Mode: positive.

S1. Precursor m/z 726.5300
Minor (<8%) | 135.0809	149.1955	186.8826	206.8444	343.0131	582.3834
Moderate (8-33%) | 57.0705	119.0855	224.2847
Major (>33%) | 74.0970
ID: Tentative formulas, best first: C44H72NO7+ 0.68. Top candidate: [M+H]+ of C44H71NO7. If C44H72NO7+: fragment formulas: 135.0809 C9H11O+, 119.0855 C9H11+, 74.0970 C4H12N+, 57.0705 C4H9+. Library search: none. tR 6.7 min.

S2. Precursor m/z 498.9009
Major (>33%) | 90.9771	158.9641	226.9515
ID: Likely salt cluster ion: C7H3O10F6Na6+. (p = 0.96). tR 0.3 min.

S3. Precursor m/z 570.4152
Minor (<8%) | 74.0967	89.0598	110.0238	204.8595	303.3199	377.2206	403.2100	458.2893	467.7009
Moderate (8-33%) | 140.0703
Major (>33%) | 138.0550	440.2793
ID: Tentative formulas, best first: C35H56NO5+ 0.89. If C35H56NO5+: assigned ions: 458.2893 C27H40NO5+, 440.2793 C27H38NO4+. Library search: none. tR 6.4 min.

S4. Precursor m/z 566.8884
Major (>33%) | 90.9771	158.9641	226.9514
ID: Likely inorganic or metal-containing ion. (p = 0.80). tR 0.3 min.

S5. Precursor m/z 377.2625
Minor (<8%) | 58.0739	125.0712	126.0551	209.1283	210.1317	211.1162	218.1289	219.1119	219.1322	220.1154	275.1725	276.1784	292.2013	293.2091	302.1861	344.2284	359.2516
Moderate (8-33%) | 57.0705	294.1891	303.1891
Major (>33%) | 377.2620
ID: Tentative composition C21H34N3O3+. The selected precursor is its M+1 isotope peak. tR 5.0 min.

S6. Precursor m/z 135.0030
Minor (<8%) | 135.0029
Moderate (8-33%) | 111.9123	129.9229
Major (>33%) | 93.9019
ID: Likely inorganic or metal-containing ion. (p = 0.65). tR 0.3 min.

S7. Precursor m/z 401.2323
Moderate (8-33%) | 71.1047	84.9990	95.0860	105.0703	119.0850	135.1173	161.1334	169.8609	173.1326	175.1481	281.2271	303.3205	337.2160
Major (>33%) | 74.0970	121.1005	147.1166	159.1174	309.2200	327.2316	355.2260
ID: C24H33O5+; most likely C24H32O5 as [M+H]+. No structure assigned. (p = 0.83). tR 5.6 min.
Fragment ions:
  m/z 337.2160 C23H29O2+ loss of CH2O2 + H2O
  m/z 327.2316 C22H31O2+ loss of C2H2O3
  m/z 281.2271 C21H29+
  m/z 175.1481 C13H19+
  m/z 173.1326 C13H17+
  m/z 161.1334 C12H17+
  m/z 159.1174 C12H15+
  m/z 147.1166 C11H15+
  m/z 135.1173 C10H15+
  m/z 121.1005 C9H13+
  m/z 119.0850 C9H11+
  m/z 105.0703 C8H9+
  m/z 95.0860 C7H11+
Candidates, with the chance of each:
  CC(C)C1=CC23CCC4C(C)(C(=O)O)CCCC4(C)C2CC1C1C(=O)OC(=O)C13 as [M+H]+, p=0.13
  CC(C)C1=CC23CCC4C(C)(C(=O)O)CCCC4(C)C2CC1C(C(=O)O)C3C(=O)O as [M+H-H2O]+, p=0.06
  not listed, p=0.81

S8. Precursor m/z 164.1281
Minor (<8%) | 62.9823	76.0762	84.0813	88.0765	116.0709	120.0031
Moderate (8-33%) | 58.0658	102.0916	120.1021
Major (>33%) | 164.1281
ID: Likely tris(2-hydroxyethyl)-methylazanium, C[N+](CCO)(CCO)CCO (C7H18NO3, [M]+). Class: Organonitrogen compounds. (p = 0.74). tR 0.3 min.
Fragment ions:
  m/z 164.1281 C7H18NO3+ (precursor)
  m/z 120.1021 C5H14NO2+ loss of C2H4O
  m/z 102.0916 C5H12NO+ loss of C2H6O2
  m/z 88.0765 C4H10NO+ loss of C3H8O2
  m/z 76.0762 C3H10NO+ loss of C4H8O2
  m/z 58.0658 C3H8N+
Candidates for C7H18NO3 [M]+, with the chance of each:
  tris(2-hydroxyethyl)-methylazanium, C[N+](CCO)(CCO)CCO, p=0.74
  not listed, p=0.26

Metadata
Organisms in the study include: Botrytis cinerea, Bacillus subtilis
Acquired on: Q Exactive HF
Preparation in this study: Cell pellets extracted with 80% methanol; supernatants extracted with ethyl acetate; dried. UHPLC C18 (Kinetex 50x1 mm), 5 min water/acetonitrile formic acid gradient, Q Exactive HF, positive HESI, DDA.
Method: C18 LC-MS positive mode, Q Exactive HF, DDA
Dataset: Botrytis-Bacillus - Interaction
MassIVE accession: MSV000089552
